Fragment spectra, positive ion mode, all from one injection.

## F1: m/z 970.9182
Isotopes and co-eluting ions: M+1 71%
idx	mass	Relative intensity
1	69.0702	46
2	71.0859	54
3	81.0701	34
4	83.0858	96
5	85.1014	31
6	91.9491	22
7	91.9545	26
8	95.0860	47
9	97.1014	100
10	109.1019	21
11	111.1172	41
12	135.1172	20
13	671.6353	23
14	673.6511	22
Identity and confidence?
Ion C63H120NO5+, likely [M+NH4]+ of C63H116O5; structure open. tR 22.2 min. CE 27.5.
Peak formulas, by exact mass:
673.6511 C45H85O3+
671.6353 C45H83O3+
135.1172 C10H15+
111.1172 C8H15+
109.1019 C8H13+
97.1014 C7H13+
95.0860 C7H11+
85.1014 C6H13+
83.0858 C6H11+
81.0701 C6H9+
71.0859 C5H11+
69.0702 C5H9+

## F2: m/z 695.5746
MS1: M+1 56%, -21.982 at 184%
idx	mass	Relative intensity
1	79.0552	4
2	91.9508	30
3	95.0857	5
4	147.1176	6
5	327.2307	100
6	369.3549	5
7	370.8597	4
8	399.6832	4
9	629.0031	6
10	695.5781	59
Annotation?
Probably CE 20:4, C47H76O2, as [M+Na]+. tR 22.1 min. CE 27.5.
Peak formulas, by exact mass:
695.5781 C47H76NaO2+ (precursor)
369.3549 C27H45+
147.1176 C11H15+
95.0857 C7H11+

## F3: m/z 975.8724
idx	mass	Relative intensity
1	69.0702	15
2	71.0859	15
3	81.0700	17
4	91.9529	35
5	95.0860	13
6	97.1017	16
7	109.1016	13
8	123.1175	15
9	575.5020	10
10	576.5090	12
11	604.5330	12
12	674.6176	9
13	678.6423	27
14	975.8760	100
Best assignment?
Best ion formula, uncertain: C63H116NaO5+. This ion alone may not settle the call. The spectrum may be mixed. tR 22.2 min. CE 27.5.
Peak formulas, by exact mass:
975.8760 C63H116NaO5+ (precursor)
123.1175 C9H15+
109.1016 C8H13+
97.1017 C7H13+
95.0860 C7H11+
81.0700 C6H9+
71.0859 C5H11+
69.0702 C5H9+

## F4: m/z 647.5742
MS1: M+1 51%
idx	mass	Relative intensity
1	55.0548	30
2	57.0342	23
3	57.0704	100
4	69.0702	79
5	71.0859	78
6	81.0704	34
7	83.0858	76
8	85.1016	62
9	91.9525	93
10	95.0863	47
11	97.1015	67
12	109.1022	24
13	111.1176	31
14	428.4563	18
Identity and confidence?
[M+Na]+ of C43H76O2; a weak lead is Cholesteryl palmitate, CCCCCCCCCCCCCCCC(=O)OC1CCC2(C)C(=CCC3C2CCC2(C)C(C(C)CCCC(C)C)CCC32)C1 or something close to it. tR 22.1 min. CE 27.5.
Peak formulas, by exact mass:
111.1176 C8H15+
109.1022 C8H13+
97.1015 C7H13+
95.0863 C7H11+
85.1016 C6H13+
83.0858 C6H11+
81.0704 C6H9+
71.0859 C5H11+
69.0702 C5H9+
57.0704 C4H9+
57.0342 C3H5O+
55.0548 C4H7+
Possible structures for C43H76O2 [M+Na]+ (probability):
Cholesteryl palmitate, CCCCCCCCCCCCCCCC(=O)OC1CCC2(C)C(=CCC3C2CCC2(C)C(C(C)CCCC(C)C)CCC32)C1 0.45
CCCCCCCCCCCCCCCC(=O)OC=C(C)CCCC(C)C1CCC2C3CCC4CCCCC4(C)C3CCC12C 0.14
none of these 0.41

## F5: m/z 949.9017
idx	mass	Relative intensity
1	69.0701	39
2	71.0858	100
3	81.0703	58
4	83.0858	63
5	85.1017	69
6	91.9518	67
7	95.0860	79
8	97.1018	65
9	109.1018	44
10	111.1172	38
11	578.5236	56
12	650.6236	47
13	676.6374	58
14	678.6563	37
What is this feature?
Best ion formula, uncertain: C60H118NO6+. The spectrum may be mixed. tR 22.2 min. CE 27.5.

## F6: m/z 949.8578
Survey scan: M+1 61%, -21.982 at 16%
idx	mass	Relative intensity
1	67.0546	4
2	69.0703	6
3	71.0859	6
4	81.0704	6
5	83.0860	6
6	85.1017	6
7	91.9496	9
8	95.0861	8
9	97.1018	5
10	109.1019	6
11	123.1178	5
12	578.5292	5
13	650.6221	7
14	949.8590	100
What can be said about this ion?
Best ion formula, uncertain: C61H114NaO5+. This ion alone may not settle the call. tR 22.2 min. CE 27.5.
Peak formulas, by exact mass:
949.8590 C61H114NaO5+ (precursor)
123.1178 C9H15+
109.1019 C8H13+
97.1018 C7H13+
95.0861 C7H11+
85.1017 C6H13+
83.0860 C6H11+
81.0704 C6H9+
71.0859 C5H11+
69.0703 C5H9+
67.0546 C5H7+

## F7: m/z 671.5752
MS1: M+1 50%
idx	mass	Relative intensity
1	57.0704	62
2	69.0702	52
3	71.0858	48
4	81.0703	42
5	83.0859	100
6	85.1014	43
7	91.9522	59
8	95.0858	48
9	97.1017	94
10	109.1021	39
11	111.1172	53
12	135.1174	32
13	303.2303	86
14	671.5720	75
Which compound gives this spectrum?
A weak lead: CE 18:2, C45H76O2, [M+Na]+. tR 22.1 min. CE 27.5.
Peak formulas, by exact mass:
671.5720 C45H76NaO2+ (precursor)
303.2303 C18H32NaO2+
135.1174 C10H15+
111.1172 C8H15+
109.1021 C8H13+
97.1017 C7H13+
95.0858 C7H11+
85.1014 C6H13+
83.0859 C6H11+
81.0703 C6H9+
71.0858 C5H11+
69.0702 C5H9+
57.0704 C4H9+

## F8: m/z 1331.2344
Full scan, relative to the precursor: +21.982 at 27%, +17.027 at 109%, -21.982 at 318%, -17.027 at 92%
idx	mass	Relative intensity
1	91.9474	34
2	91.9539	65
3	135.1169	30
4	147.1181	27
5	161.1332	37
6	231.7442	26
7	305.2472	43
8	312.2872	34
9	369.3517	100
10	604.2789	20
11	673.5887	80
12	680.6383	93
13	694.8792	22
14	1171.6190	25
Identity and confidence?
Fragments with one fitting formula: 161.1332 C12H17+, 147.1181 C11H15+, 135.1169 C10H15+. tR 22.1 min. CE 27.5.

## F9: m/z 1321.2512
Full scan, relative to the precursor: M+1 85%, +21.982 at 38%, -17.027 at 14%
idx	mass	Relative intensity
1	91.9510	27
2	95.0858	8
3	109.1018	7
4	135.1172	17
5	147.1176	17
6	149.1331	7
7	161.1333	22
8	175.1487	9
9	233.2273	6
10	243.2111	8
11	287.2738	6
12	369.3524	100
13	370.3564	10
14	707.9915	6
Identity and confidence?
Fragments with one fitting formula: 161.1333 C12H17+, 149.1331 C11H17+, 147.1176 C11H15+, 135.1172 C10H15+, 109.1018 C8H13+, 95.0858 C7H11+. tR 22.3 min. CE 27.5.

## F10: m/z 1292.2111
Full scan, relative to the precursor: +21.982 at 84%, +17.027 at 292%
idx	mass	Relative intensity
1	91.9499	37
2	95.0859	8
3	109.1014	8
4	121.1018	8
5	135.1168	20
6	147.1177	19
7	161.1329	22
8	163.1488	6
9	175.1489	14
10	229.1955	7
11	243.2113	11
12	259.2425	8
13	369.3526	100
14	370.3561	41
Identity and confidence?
Fragments with one fitting formula: 163.1488 C12H19+, 161.1329 C12H17+, 147.1177 C11H15+, 135.1168 C10H15+, 121.1018 C9H13+, 109.1014 C8H13+, 95.0859 C7H11+. tR 22.1 min. CE 27.5.

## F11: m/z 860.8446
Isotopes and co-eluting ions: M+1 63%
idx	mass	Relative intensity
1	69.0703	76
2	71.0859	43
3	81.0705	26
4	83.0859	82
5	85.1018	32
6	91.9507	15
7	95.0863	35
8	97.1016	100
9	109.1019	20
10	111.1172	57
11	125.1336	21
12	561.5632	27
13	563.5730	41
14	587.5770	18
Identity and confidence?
Fragments with one fitting formula: 125.1336 C9H17+, 111.1172 C8H15+, 109.1019 C8H13+, 97.1016 C7H13+, 95.0863 C7H11+, 85.1018 C6H13+, 83.0859 C6H11+, 81.0705 C6H9+, 71.0859 C5H11+, 69.0703 C5H9+. tR 22.1 min. CE 27.5.

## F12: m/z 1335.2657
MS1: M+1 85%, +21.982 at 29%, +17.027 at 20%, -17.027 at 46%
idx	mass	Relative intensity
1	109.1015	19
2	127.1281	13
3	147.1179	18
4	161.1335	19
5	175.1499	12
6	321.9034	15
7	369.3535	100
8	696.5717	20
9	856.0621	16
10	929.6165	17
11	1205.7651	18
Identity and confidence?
Fragments with one fitting formula: 161.1335 C12H17+, 147.1179 C11H15+, 109.1015 C8H13+. tR 22.2 min. CE 27.5.

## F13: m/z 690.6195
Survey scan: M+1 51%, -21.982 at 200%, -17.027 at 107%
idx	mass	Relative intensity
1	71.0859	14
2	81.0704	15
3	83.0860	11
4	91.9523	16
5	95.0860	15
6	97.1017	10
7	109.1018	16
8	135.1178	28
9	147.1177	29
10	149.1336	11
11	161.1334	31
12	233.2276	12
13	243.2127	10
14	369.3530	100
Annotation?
Probably CE 20:4, C47H76O2, as [M+NH4]+. tR 22.1 min. CE 27.5.
Peak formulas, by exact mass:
369.3530 C27H45+
243.2127 C18H27+
233.2276 C17H29+
161.1334 C12H17+
149.1336 C11H17+
147.1177 C11H15+
135.1178 C10H15+
109.1018 C8H13+
97.1017 C7H13+
95.0860 C7H11+
83.0860 C6H11+
81.0704 C6H9+
71.0859 C5H11+

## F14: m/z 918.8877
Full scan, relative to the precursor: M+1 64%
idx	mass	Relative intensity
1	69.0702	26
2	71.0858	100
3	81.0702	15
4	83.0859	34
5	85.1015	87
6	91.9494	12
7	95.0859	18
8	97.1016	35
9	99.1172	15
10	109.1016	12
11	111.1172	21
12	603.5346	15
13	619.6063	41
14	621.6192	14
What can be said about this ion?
Best ion formula, uncertain: C59H116NO5+. tR 22.2 min. CE 27.5.
Peak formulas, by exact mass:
621.6192 C41H81O3+
619.6063 C41H79O3+
111.1172 C8H15+
109.1016 C8H13+
99.1172 C7H15+
97.1016 C7H13+
95.0859 C7H11+
85.1015 C6H13+
83.0859 C6H11+
81.0702 C6H9+
71.0858 C5H11+
69.0702 C5H9+

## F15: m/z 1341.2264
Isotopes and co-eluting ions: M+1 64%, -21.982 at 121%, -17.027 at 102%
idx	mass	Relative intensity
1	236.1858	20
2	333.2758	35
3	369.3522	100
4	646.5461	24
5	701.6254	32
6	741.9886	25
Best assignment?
Best ion formula, uncertain: C90H159NNaO4+. This ion alone may not settle the call. tR 22.2 min. CE 27.5.
Peak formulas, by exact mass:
333.2758 C20H38NaO2+
236.1858 C11H26NO4+

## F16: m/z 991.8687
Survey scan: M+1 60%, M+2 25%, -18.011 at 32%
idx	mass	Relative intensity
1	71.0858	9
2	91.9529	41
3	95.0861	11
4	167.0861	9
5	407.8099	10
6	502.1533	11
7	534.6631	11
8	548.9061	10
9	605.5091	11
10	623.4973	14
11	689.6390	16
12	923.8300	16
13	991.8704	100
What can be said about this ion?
Best ion formula, uncertain: C63H116NaO6+. A better scan would help confirm this. tR 22.1 min. CE 27.5.

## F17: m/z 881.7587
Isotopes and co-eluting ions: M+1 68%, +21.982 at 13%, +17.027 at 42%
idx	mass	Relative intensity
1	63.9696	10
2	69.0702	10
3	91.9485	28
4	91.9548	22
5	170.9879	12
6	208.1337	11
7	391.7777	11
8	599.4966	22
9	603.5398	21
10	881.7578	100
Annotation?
Best ion formula, uncertain: C57H101O6+. tR 22.2 min. CE 27.5.

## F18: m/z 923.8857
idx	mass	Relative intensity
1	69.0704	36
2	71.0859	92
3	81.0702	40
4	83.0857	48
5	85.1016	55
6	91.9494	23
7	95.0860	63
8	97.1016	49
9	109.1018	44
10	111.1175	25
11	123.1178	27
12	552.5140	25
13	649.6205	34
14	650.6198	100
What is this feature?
Best ion formula, uncertain: C58H116NO6+. The spectrum may be mixed. tR 22.1 min. CE 27.5.

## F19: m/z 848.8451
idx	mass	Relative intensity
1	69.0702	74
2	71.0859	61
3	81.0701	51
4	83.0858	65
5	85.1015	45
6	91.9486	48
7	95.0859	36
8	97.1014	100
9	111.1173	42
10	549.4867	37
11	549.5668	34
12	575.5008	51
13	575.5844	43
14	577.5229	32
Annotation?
Best ion formula, uncertain: C55H110NO4+. This ion alone may not settle the call. tR 22.2 min. CE 27.5.
Peak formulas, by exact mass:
111.1173 C8H15+
97.1014 C7H13+
95.0859 C7H11+
85.1015 C6H13+
83.0858 C6H11+
81.0701 C6H9+
71.0859 C5H11+
69.0702 C5H9+

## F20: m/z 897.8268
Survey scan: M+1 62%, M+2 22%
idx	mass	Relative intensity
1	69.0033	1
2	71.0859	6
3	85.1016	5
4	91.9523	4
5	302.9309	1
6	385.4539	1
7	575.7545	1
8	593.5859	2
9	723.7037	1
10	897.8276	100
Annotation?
Best ion formula, uncertain: C57H110NaO5+. tR 22.2 min. CE 27.5.
Peak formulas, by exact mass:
897.8276 C57H110NaO5+ (precursor)
723.7037 C48H92NaO2+
593.5859 C39H77O3+
85.1016 C6H13+
71.0859 C5H11+

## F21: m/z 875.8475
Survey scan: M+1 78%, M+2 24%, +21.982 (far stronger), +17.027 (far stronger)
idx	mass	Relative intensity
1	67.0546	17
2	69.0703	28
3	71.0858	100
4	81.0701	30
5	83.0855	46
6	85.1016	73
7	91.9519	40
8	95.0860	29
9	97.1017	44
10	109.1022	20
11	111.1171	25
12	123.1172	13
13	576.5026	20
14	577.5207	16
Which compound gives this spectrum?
Best ion formula, uncertain: C57H111O5+. tR 22.2 min. CE 27.5.
Peak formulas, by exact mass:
577.5207 C37H69O4+
123.1172 C9H15+
111.1171 C8H15+
109.1022 C8H13+
97.1017 C7H13+
95.0860 C7H11+
85.1016 C6H13+
83.0855 C6H11+
81.0701 C6H9+
71.0858 C5H11+
69.0703 C5H9+
67.0546 C5H7+

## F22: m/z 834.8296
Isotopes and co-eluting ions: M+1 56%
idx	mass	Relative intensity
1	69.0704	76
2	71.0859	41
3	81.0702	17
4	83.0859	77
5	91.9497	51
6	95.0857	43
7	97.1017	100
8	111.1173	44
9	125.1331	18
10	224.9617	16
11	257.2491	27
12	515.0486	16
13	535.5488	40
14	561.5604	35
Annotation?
Fragments with one fitting formula: 125.1331 C9H17+, 111.1173 C8H15+, 97.1017 C7H13+, 95.0857 C7H11+, 83.0859 C6H11+, 81.0702 C6H9+, 71.0859 C5H11+, 69.0704 C5H9+. tR 22.2 min. CE 27.5.

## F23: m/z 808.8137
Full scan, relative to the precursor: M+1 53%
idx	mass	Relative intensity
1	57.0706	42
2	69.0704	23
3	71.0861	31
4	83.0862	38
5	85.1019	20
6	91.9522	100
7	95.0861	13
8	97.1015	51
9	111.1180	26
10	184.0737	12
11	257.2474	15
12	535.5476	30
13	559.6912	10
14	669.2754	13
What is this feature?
Ion C52H106NO4+, likely [M+NH4]+ of C52H102O4; structure open. A better scan would help confirm this. tR 22.2 min. CE 27.5.
Peak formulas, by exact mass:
535.5476 C36H71O2+
257.2474 C16H33O2+
111.1180 C8H15+
97.1015 C7H13+
95.0861 C7H11+
85.1019 C6H13+
83.0862 C6H11+
71.0861 C5H11+
69.0704 C5H9+
57.0706 C4H9+
Possible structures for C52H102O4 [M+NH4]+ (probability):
2-hexadecanoyloxyicosyl hexadecanoate, CCCCCCCCCCCCCCCCCCC(COC(=O)CCCCCCCCCCCCCCC)OC(=O)CCCCCCCCCCCCCCC 0.20
CCCCCCCCC(CCCCCC)C(=O)OCCCCCCCCCC(C)CCCCCCCCCOC(=O)C(CCCCCC)CCCCCCCC 0.04
none of these 0.76

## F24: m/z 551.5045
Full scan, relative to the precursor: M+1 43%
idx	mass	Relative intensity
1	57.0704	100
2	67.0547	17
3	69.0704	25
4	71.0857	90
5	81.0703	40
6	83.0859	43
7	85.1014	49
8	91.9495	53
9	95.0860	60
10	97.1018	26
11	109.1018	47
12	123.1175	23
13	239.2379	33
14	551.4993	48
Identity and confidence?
Best ion formula, uncertain: C35H67O4+. tR 22.2 min. CE 27.5.
Peak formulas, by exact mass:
551.4993 C35H67O4+ (precursor)
239.2379 C16H31O+
123.1175 C9H15+
109.1018 C8H13+
97.1018 C7H13+
95.0860 C7H11+
85.1014 C6H13+
83.0859 C6H11+
81.0703 C6H9+
71.0857 C5H11+
69.0704 C5H9+
67.0547 C5H7+
57.0704 C4H9+

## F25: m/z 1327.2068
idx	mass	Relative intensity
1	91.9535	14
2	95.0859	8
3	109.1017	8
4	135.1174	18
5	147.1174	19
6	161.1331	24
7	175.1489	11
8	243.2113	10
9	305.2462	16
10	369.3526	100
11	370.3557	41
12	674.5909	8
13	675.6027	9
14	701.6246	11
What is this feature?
Fragments with one fitting formula: 161.1331 C12H17+, 147.1174 C11H15+, 135.1174 C10H15+, 109.1017 C8H13+, 95.0859 C7H11+. The spectrum may be mixed. tR 22.1 min. CE 27.5.

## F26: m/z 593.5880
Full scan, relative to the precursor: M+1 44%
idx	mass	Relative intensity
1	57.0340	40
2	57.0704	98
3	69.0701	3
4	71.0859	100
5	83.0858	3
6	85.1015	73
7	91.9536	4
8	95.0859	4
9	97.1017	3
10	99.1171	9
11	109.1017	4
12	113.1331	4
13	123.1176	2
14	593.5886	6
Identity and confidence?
Formula candidates: C39H77O3+ (score 0.83, explains 93%). If right, neutral C39H76O3, [M+H]+. Assuming C39H77O3+: assigned ions: 113.1331 C8H17+, 99.1171 C7H15+, 85.1015 C6H13+, 71.0859 C5H11+, 57.0704 C4H9+, 57.0340 C3H5O+. tR 22.2 min. CE 27.5.

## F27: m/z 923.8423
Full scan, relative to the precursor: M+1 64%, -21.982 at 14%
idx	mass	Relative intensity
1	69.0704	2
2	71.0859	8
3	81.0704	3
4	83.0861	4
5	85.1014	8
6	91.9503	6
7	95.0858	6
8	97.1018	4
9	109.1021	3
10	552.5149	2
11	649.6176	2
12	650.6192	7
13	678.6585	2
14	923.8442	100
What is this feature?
Best ion formula, uncertain: C59H112NaO5+. tR 22.2 min. CE 27.5.
Peak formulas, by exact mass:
923.8442 C59H112NaO5+ (precursor)
109.1021 C8H13+
97.1018 C7H13+
95.0858 C7H11+
85.1014 C6H13+
83.0861 C6H11+
81.0704 C6H9+
71.0859 C5H11+
69.0704 C5H9+

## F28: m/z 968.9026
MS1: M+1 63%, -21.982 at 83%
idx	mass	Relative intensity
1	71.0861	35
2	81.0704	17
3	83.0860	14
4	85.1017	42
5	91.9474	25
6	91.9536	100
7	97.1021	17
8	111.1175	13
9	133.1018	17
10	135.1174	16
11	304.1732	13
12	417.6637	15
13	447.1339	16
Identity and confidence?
Fragments with one fitting formula: 135.1174 C10H15+, 133.1018 C10H13+, 111.1175 C8H15+, 97.1021 C7H13+, 85.1017 C6H13+, 83.0860 C6H11+, 81.0704 C6H9+, 71.0861 C5H11+. tR 22.1 min. CE 27.5.

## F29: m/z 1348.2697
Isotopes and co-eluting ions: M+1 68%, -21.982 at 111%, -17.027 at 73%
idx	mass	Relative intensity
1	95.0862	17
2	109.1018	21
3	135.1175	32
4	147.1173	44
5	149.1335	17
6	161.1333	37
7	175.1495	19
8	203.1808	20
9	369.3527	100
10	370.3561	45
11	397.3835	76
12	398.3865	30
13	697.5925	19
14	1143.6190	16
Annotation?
Fragments with one fitting formula: 161.1333 C12H17+, 149.1335 C11H17+, 147.1173 C11H15+, 135.1175 C10H15+, 109.1018 C8H13+, 95.0862 C7H11+. tR 22.1 min. CE 27.5.

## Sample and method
Instrument: Thermo Q Exactive Orbitrap
Run type: pooled QC
This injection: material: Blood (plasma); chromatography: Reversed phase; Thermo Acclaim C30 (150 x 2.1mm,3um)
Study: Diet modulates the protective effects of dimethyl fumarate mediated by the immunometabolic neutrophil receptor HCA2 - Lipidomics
